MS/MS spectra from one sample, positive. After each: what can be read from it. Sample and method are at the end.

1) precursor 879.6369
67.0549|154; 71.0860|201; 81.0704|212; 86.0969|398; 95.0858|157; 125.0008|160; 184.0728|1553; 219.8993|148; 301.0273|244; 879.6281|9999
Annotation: Low-mass fragments fit 95.0858 C7H11+, 86.0969 C5H12N+, 81.0704 C6H9+, 71.0860 C5H11+, 67.0549 C5H7+. No confident formula. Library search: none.

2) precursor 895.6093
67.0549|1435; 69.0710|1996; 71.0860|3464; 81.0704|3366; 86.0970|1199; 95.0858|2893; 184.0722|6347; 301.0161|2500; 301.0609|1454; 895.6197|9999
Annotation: Low-mass fragments fit 95.0858 C7H11+, 86.0970 C5H12N+, 81.0704 C6H9+, 71.0860 C5H11+, 67.0549 C5H7+. No confident formula. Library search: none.

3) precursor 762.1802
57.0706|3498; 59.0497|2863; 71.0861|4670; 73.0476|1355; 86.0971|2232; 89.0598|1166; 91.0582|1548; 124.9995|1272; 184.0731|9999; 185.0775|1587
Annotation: Low-mass fragments fit 89.0598 C4H9O2+, 86.0971 C5H12N+, 71.0861 C5H11+, 59.0497 C3H7O+, 57.0706 C4H9+. No confident formula. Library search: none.

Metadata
Source given for the study: Rattus norvegicus
Instrument: Thermo Q Exactive HF-X Orbitrap
Method: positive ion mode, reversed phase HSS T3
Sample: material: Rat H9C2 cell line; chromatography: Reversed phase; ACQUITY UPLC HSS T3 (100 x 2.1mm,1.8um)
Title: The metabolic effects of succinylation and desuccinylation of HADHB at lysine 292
